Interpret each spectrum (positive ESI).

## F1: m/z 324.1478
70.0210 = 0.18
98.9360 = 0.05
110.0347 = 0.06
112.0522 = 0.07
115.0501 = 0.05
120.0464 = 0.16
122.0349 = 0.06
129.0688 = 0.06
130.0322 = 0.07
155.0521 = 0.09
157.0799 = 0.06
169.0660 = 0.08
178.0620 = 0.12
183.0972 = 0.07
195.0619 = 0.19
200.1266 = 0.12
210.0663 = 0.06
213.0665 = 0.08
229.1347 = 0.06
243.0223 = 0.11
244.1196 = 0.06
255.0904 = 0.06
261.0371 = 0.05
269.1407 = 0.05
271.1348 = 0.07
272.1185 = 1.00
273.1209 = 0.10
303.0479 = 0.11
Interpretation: Low-mass fragments fit 122.0349 C5H4N3O+, 110.0347 C4H4N3O+. No formula scored well. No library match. RT = 1.0 min

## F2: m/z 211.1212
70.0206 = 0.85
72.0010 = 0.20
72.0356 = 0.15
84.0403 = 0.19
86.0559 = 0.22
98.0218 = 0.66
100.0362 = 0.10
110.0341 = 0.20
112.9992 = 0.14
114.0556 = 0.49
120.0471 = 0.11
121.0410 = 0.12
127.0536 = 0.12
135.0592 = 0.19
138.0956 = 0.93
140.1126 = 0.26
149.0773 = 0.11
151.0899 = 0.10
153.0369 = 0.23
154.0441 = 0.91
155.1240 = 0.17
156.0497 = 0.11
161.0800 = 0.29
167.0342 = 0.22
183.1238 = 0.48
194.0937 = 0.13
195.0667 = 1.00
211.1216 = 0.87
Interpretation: Losses from the precursor: NH3 to 194.0937. Low-mass fragments fit 127.0536 C10H7+, 114.0556 C5H8NO2+. No formula scored well. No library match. RT = 2.8 min

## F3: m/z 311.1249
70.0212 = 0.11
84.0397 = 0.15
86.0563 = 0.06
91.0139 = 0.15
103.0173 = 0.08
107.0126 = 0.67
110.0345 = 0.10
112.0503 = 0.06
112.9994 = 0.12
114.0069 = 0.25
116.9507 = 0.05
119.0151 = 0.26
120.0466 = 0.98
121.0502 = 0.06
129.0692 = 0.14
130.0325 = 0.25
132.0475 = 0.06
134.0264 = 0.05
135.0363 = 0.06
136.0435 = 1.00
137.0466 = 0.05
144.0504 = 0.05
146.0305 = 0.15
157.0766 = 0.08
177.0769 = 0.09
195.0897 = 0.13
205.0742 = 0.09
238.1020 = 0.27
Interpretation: Low-mass fragments fit 129.0692 C10H9+, 112.0503 C4H6N3O+, 110.0345 C4H4N3O+. No formula scored well. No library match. RT = 2.9 min

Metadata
Sample origin: Paenibacillus
Mass spectrometer: impact HD
Medium: BHI
Material: bacterial culture extract
Treatment: no additive
Time: 96 h
Project: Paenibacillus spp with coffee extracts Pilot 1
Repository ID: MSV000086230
